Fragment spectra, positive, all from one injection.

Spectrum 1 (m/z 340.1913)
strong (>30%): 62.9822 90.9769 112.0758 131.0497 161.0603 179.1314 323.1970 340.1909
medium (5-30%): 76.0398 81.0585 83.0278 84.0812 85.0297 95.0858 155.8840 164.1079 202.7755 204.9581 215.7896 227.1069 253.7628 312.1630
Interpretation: The ion is C21H26NO3+. Likely class: Benzodioxoles. This scan alone may not settle the call. RT = 323 s.
Peak assignments: 76.0398 C2H6NO2+; 84.0812 C5H10N+; 95.0858 C7H11+; 112.0758 C6H10NO+; 131.0497 C9H7O+; 161.0603 C10H9O2+ loss of C11H17NO; 164.1079 C10H14NO+ loss of C11H12O2; 179.1314 C11H17NO+•; 227.1069 C15H15O2+ loss of C6H11NO; 340.1909 C21H26NO3+ precursor

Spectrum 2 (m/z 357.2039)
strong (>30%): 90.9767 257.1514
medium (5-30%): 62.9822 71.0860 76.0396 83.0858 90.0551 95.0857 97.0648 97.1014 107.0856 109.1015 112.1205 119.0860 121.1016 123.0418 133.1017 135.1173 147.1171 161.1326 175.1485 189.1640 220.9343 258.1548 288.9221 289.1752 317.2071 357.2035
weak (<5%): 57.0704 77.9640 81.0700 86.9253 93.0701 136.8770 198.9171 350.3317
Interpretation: Ion C20H30NaO4+, likely [M+Na]+ of C20H30O4; structure open. RT = 325 s

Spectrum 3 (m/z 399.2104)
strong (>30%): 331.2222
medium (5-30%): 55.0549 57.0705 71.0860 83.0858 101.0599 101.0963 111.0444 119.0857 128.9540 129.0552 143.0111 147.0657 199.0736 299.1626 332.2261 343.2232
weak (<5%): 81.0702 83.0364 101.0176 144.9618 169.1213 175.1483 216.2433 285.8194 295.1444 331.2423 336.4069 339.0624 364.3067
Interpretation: Tentative composition C23H31N2O2S+. RT = 340 s

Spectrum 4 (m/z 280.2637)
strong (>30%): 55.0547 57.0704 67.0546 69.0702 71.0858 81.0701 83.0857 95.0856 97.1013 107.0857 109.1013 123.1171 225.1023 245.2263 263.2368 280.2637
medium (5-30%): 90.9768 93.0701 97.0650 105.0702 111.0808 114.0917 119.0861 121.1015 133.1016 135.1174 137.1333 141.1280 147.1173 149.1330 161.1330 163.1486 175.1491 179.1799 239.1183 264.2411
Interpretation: The ion is C18H34NO+. Likely class: Fatty Acyls. RT = 371 s.
Peak assignments: 55.0547 C4H7+; 57.0704 C4H9+; 67.0546 C5H7+; 69.0702 C5H9+; 71.0858 C5H11+; 81.0701 C6H9+ loss of C12H25NO; 83.0857 C6H11+ loss of C12H23NO; 93.0701 C7H9+ loss of C11H25NO; 95.0856 C7H11+ loss of C11H23NO; 97.0650 C6H9O+ loss of C12H25N; 97.1013 C7H13+ loss of C11H21NO; 105.0702 C8H9+ loss of C10H25NO; 107.0857 C8H11+ loss of C10H23NO; 109.1013 C8H13+ loss of C10H21NO; 111.0808 C7H11O+ loss of C11H23N; 114.0917 C6H12NO+ loss of C12H22; 119.0861 C9H11+ loss of C9H23NO; 121.1015 C9H13+ loss of C9H21NO; 123.1171 C9H15+ loss of C9H19NO; 133.1016 C10H13+ loss of C8H21NO; 135.1174 C10H15+ loss of C8H19NO; 137.1333 C10H17+ loss of C8H17NO; 141.1280 C9H17O+ loss of C9H17N; 147.1173 C11H15+ loss of C7H19NO; 149.1330 C11H17+ loss of C7H17NO; 163.1486 C12H19+ loss of C6H15NO; 179.1799 C13H23+ loss of C5H11NO; 245.2263 C18H29+ loss of H2O + NH3; 263.2368 C18H31O+ loss of NH3; 280.2637 C18H34NO+ precursor

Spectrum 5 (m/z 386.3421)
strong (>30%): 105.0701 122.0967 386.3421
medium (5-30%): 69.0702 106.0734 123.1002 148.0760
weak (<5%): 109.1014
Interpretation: A weak lead: FA 18:1 amide of phenethylamine, C26H43NO, [M+H]+. RT = 440 s.
Peak assignments: 69.0702 C5H9+; 105.0701 C8H9+; 109.1014 C8H13+; 122.0967 C8H12N+; 148.0760 C9H10NO+; 386.3421 C26H44NO+ precursor

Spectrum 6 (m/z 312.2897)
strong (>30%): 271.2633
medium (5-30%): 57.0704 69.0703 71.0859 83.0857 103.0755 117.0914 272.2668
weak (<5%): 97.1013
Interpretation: Tentative composition C19H38NO2+. RT = 457 s.
Peak assignments: 57.0704 C4H9+; 69.0703 C5H9+; 71.0859 C5H11+; 83.0857 C6H11+; 97.1013 C7H13+; 103.0755 C5H11O2+; 117.0914 C6H13O2+ loss of C13H25N; 271.2633 C17H35O2+ loss of C2H3N

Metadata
Organism: Homo sapiens
Mass spectrometer: Q Exactive
Preparation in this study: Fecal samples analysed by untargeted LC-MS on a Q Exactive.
Clinical group: inflammatory bowel disease
Material: feces
Data set: IBD Stool Samples Metabolomics
Keywords: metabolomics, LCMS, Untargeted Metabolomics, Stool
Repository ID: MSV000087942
